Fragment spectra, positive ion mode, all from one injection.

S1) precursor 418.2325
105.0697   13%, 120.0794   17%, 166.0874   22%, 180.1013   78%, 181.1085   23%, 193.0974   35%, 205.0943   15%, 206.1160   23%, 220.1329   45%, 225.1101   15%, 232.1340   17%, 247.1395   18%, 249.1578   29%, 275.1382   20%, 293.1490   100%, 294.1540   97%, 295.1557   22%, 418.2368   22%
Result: Ion formula probably C22H32N3O5+. Confidence 0.53. Retention time: 284 s.
Peak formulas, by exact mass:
418.2368 = C22H32N3O5+ precursor
293.1490 = C15H21N2O4+ (C7H11NO lost)
275.1382 = C15H19N2O3+ (C7H13NO2 lost)
249.1578 = C14H21N2O2+ (C8H11NO3 lost)
232.1340 = C14H18NO2+ (C8H14N2O3 lost)
225.1101 = C12H17O4+ (C10H15N3O lost)
220.1329 = C13H18NO2+ (C9H14N2O3 lost)
206.1160 = C12H16NO2+
193.0974 = C10H13N2O2+
181.1085 = C7H17O5+
180.1013 = C10H14NO2+
166.0874 = C9H12NO2+
120.0794 = C8H10N+
105.0697 = C8H9+

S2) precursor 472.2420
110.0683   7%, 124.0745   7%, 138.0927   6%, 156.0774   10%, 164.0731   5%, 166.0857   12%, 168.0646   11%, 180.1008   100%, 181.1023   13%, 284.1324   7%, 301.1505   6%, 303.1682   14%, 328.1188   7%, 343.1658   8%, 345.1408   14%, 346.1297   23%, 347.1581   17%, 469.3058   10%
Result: Small ions: 138.0927 C8H12NO+. Ranked ion formulas (unconfirmed): C19H38NO12+ 0.40. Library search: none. Retention time: 316 s.

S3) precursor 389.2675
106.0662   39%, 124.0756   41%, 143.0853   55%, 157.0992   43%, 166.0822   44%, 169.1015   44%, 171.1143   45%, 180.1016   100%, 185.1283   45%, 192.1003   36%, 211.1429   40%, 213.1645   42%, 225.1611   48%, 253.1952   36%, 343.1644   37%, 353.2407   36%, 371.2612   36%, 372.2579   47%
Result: Composition C24H37O4+; not identified further. A better scan would help confirm this. Much of the strong signal is not assigned to this ion. Retention time: 330 s.

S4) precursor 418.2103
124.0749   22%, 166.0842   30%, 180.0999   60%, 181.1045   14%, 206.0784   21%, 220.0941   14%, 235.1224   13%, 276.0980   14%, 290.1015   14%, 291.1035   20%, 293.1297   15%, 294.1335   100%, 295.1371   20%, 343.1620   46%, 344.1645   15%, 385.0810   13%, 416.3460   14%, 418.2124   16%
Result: Formula: undetermined. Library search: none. Retention time: 337 s.

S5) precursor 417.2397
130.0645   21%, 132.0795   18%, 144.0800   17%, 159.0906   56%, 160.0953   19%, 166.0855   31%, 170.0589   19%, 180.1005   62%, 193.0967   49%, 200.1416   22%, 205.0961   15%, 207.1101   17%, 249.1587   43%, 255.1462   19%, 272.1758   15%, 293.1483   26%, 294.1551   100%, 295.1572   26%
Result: Ranked ion formulas (unconfirmed): C23H33N2O5+ 0.16. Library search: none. Retention time: 277 s.

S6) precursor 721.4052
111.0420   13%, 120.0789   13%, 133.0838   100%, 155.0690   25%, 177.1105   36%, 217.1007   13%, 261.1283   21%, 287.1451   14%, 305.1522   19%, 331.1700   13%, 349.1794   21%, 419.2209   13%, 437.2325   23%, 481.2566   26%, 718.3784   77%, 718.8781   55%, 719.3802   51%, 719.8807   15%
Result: Ion formula probably C43H53N4O6+. A better scan would help confirm this. Confidence 0.69. Retention time: 301 s.
Peak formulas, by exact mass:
349.1794 = C23H25O3+
331.1700 = C23H23O2+
261.1283 = C19H17O+
217.1007 = C17H13+
155.0690 = C8H11O3+
120.0789 = C8H10N+

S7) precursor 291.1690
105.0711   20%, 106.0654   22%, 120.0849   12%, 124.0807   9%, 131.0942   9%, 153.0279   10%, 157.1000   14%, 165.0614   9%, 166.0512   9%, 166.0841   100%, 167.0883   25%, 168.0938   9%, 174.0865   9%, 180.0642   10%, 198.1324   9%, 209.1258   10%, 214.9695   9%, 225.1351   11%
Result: Likely formula C16H22N2O3 ([M+H]+, ion C16H23N2O3+). A better scan would help confirm this. Confidence 0.75. Retention time: 320 s.
Peak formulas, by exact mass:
209.1258 = C11H17N2O2+ (C5H6O lost)
180.0642 = C9H10NO3+ (C7H13N lost)
166.0841 = C9H12NO2+ (C7H11NO lost)
166.0512 = C8H8NO3+ (C8H15N lost)
157.1000 = C12H13+ (C4H10N2O3 lost)
153.0279 = C6H5N2O3+ (C10H18 lost)
106.0654 = C7H8N+ (C9H15NO3 lost)
105.0711 = C8H9+ (C8H14N2O3 lost)

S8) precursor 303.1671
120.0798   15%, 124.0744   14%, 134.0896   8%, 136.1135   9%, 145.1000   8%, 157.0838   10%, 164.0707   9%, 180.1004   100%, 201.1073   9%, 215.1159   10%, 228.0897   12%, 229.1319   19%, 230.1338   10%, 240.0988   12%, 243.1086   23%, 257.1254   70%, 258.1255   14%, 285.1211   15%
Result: Neutral losses: C2H6O to 257.1254. Small ions: 136.1135 C9H14N+. Formula: undetermined. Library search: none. Retention time: 294 s.

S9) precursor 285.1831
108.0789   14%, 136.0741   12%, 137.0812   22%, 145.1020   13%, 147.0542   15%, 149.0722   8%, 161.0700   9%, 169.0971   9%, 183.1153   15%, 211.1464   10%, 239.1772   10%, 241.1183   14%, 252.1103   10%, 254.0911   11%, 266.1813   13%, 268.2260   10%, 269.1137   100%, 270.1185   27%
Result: Ion formula probably C19H25O2+. A better scan would help confirm this. Retention time: 276 s.

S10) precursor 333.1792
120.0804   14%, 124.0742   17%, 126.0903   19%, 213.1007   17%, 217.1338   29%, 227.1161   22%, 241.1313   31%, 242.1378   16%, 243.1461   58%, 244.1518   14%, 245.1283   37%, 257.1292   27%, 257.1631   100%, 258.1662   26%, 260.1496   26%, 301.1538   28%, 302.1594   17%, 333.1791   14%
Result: Likely formula C18H24N2O4 ([M+H]+, ion C18H25N2O4+). A better scan would help confirm this. Confidence 0.72. Retention time: 315 s.
Peak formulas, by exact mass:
333.1791 = C18H25N2O4+ precursor
301.1538 = C17H21N2O3+ (CH4O lost)
257.1631 = C16H21N2O+ (C2H4O3 lost)
257.1292 = C15H17N2O2+ (C3H8O2 lost)
245.1283 = C14H17N2O2+ (C4H8O2 lost)
242.1378 = C12H20NO4+ (C6H5N lost)
241.1313 = C15H17N2O+ (C3H8O3 lost)
227.1161 = C14H15N2O+ (C4H10O3 lost)
217.1338 = C13H17N2O+ (C5H8O3 lost)
213.1007 = C13H13N2O+ (C5H12O3 lost)
126.0903 = C7H12NO+
124.0742 = C7H10NO+
120.0804 = C8H10N+

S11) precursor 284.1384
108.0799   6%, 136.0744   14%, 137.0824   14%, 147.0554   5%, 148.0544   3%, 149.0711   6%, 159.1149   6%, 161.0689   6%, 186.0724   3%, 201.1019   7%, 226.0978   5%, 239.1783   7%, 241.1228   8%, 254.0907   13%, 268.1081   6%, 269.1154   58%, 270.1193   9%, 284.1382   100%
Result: Likely formula C16H17N3O2 ([M+H]+, ion C16H18N3O2+). Confidence 0.85. Retention time: 277 s.
Candidates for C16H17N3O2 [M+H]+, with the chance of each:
COc1ccc(N(C)c2nc(C)nc3oc(C)cc23)cc1: 0.36
COc1ccc2nc(Cc3[nH]cc(C)c(=O)c3C)[nH]c2c1: 0.14
COc1ccc2c(c1)N1C=C3C(C)C(=O)C(C)=CN3C1N2: 0.04
COc1ccc2nc(-n3cc(C)c(=O)c(C)c3C)[nH]c2c1: 0.03
other: 0.43
Peak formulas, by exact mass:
284.1382 = C16H18N3O2+ precursor
268.1081 = C15H14N3O2+ (CH4 lost)
254.0907 = C14H12N3O2+ (C2H6 lost)
226.0978 = C13H12N3O+ (C3H6O lost)
201.1019 = C12H13N2O+ (C4H5NO lost)
161.0689 = C9H9N2O+ (C7H9NO lost)
159.1149 = C12H15+ (C4H3N3O2 lost)
149.0711 = C8H9N2O+ (C8H9NO lost)
147.0554 = C8H7N2O+ (C8H11NO lost)
136.0744 = C8H10NO+ (C8H8N2O lost)
108.0799 = C7H10N+ (C9H8N2O2 lost)

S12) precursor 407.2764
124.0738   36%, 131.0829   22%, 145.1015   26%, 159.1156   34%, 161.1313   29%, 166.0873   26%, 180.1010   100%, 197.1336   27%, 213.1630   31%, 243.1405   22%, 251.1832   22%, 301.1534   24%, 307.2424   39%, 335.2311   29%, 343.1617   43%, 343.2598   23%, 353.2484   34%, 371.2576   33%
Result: Ion formula probably C24H39O5+. A better scan would help confirm this. Confidence 0.87. Retention time: 332 s.
Peak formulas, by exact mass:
371.2576 = C24H35O3+ (2 H2O lost)
353.2484 = C24H33O2+ (3 H2O lost)
343.2598 = C23H35O2+ (CH2O2 + H2O lost)
307.2424 = C23H31+ (CH8O5 lost)
251.1832 = C12H27O5+ (C12H12 lost)
213.1630 = C16H21+ (C8H18O5 lost)
197.1336 = C15H17+
161.1313 = C12H17+
159.1156 = C12H15+
145.1015 = C11H13+

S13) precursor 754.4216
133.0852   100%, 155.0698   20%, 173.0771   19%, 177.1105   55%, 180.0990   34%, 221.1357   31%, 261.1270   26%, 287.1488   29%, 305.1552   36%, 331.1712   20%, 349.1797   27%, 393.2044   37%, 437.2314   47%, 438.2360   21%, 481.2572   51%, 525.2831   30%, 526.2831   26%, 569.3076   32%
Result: Ranked ion formulas (unconfirmed): C39H64NO11S+ 0.19; C42H60NO11+ 0.18. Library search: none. Retention time: 308 s.

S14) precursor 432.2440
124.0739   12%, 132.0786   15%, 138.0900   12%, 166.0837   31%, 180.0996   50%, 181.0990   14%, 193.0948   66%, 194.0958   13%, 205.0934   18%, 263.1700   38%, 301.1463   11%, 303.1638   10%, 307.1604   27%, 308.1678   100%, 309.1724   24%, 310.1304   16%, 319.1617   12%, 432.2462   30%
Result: Ranked ion formulas (unconfirmed): C21H38NO6S+ 0.17. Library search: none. Retention time: 292 s.

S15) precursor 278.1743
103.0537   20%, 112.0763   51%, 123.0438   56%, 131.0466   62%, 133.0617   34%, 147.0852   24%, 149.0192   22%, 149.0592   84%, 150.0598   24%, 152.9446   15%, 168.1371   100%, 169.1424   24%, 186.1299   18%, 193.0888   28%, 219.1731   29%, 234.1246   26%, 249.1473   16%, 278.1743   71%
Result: Likely formula C16H23NO3 ([M+H]+, ion C16H24NO3+). Confidence 0.73. Retention time: 335 s.
Candidates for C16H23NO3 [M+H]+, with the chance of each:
O=C(CCCCc1ccc(O)c(O)c1)N1CCCCC1: 0.44
other: 0.56
Peak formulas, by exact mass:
278.1743 = C16H24NO3+ precursor
249.1473 = C15H21O3+ (CH3N lost)
219.1731 = C15H23O+ (CHNO2 lost)
168.1371 = C10H18NO+ (C6H6O2 lost)
149.0592 = C9H9O2+ (C7H15NO lost)
123.0438 = C7H7O2+ (C9H17NO lost)
112.0763 = C6H10NO+ (C10H14O2 lost)
103.0537 = C8H7+ (C8H17NO3 lost)

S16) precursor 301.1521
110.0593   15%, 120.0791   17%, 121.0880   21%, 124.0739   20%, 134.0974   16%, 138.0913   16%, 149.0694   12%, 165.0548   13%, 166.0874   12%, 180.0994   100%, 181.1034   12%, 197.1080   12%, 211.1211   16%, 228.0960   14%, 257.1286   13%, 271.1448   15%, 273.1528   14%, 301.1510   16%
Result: Likely formula C17H20N2O3 ([M+H]+, ion C17H21N2O3+). A better scan would help confirm this. Confidence 0.73. Retention time: 300 s.
Peak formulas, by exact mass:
301.1510 = C17H21N2O3+ precursor
271.1448 = C16H19N2O2+ (CH2O lost)
257.1286 = C15H17N2O2+ (C2H4O lost)
211.1211 = C14H15N2+ (C3H6O3 lost)
197.1080 = C13H13N2+ (C4H8O3 lost)
166.0874 = C9H12NO2+ (C8H9NO lost)
165.0548 = C9H9O3+ (C8H12N2 lost)
149.0694 = C8H9N2O+ (C9H12O2 lost)
138.0913 = C8H12NO+ (C9H9NO2 lost)
134.0974 = C9H12N+ (C8H9NO3 lost)
124.0739 = C7H10NO+ (C10H11NO2 lost)
120.0791 = C8H10N+ (C9H11NO3 lost)
110.0593 = C6H8NO+ (C11H13NO2 lost)

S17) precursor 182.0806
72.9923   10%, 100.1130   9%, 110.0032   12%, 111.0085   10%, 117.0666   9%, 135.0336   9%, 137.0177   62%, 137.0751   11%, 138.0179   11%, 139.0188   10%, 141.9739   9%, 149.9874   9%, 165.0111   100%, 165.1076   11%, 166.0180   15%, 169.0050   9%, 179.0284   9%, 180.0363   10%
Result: Ion formula probably C9H12NO3+. A better scan would help confirm this. Much of the strong signal is not assigned to this ion. Retention time: 271 s.

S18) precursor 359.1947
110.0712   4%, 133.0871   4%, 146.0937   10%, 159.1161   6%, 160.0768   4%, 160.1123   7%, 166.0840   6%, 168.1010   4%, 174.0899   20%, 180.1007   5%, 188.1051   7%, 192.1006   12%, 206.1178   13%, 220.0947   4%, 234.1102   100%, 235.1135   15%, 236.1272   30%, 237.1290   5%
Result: Ion formula probably C20H27N2O4+. A better scan would help confirm this. Confidence 0.84. Retention time: 329 s.
Peak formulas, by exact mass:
236.1272 = C13H18NO3+ (C7H9NO lost)
234.1102 = C13H16NO3+ (C7H11NO lost)
220.0947 = C12H14NO3+ (C8H13NO lost)
206.1178 = C12H16NO2+ (C8H11NO2 lost)
192.1006 = C11H14NO2+ (C9H13NO2 lost)
188.1051 = C12H14NO+ (C8H13NO3 lost)
180.1007 = C10H14NO2+ (C10H13NO2 lost)
174.0899 = C11H12NO+ (C9H15NO3 lost)
166.0840 = C9H12NO2+ (C11H15NO2 lost)
160.1123 = C11H14N+ (C9H13NO4 lost)
159.1161 = C12H15+

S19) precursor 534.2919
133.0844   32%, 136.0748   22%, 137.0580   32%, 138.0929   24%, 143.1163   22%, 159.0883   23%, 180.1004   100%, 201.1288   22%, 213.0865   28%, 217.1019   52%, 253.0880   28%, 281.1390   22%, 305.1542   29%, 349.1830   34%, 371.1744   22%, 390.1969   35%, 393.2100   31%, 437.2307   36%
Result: Small ions: 138.0929 C8H12NO+. Formula: undetermined. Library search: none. Retention time: 273 s.

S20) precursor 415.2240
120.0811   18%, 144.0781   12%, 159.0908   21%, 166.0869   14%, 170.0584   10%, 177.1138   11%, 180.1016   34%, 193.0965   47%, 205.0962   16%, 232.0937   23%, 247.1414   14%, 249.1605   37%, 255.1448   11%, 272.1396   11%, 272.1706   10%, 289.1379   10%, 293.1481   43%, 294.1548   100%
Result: Ranked ion formulas (unconfirmed): C23H31N2O5+ 0.42. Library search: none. Retention time: 269 s.

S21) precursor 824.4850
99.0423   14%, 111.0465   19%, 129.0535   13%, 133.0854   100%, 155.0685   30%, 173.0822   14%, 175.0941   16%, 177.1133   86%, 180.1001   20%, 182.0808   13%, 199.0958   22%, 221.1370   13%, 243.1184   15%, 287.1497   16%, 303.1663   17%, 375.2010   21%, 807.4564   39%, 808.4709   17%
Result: Ion formula probably C36H74NO19+. Confidence 0.50. Retention time: 269 s.
Peak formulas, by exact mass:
807.4564 = C36H71O19+ (NH3 lost)
375.2010 = C18H31O8+
287.1497 = C14H23O6+
243.1184 = C19H15+
221.1370 = C10H21O5+
199.0958 = C10H15O4+
182.0808 = C9H12NO3+
180.1001 = C10H14NO2+
177.1133 = C8H17O4+
175.0941 = C8H15O4+
173.0822 = C8H13O4+
155.0685 = C8H11O3+
133.0854 = C6H13O3+
129.0535 = C6H9O3+
99.0423 = C5H7O2+

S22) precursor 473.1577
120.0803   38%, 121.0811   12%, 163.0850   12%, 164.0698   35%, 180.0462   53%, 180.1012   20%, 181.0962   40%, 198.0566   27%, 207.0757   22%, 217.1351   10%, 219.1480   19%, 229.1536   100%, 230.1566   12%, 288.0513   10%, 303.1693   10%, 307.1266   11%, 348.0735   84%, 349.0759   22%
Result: Ranked ion formulas (unconfirmed): C23H25N2O9+ 0.14. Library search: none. Retention time: 274 s.

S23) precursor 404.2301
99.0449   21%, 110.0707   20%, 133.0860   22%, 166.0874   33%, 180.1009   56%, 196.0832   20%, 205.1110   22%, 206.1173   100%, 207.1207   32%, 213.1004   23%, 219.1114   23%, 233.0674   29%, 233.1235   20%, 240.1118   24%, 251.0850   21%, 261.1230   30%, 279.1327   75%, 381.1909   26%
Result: Ranked ion formulas (unconfirmed): C19H34NO8+ 0.36. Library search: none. Retention time: 270 s.

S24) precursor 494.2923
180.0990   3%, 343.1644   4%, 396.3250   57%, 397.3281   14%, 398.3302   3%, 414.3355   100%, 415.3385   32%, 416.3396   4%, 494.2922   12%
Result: Likely formula C27H43NO5S ([M+H]+, ion C27H44NO5S+). A better scan would help confirm this. Confidence 0.76. Retention time: 333 s.
Peak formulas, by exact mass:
494.2922 = C27H44NO5S+ precursor
414.3355 = C27H44NO2+ (SO3 lost)
396.3250 = C27H42NO+ (H2O4S lost)

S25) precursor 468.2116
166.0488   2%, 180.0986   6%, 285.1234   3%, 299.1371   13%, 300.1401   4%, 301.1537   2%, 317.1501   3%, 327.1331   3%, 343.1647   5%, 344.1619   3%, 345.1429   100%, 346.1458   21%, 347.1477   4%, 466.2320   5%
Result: Ion formula probably C25H30N3O6+. Confidence 0.59. Retention time: 335 s.
Peak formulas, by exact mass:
345.1429 = C18H21N2O5+ (C7H9NO lost)
299.1371 = C17H19N2O3+ (C8H11NO3 lost)
180.0986 = C5H14N3O4+

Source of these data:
Organisms in the study include: Homo sapiens, Rattus norvegicus
MS platform: maXis
Preparation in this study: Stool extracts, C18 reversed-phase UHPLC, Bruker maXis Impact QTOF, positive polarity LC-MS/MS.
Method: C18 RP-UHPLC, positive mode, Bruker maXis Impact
Material: stool
Study: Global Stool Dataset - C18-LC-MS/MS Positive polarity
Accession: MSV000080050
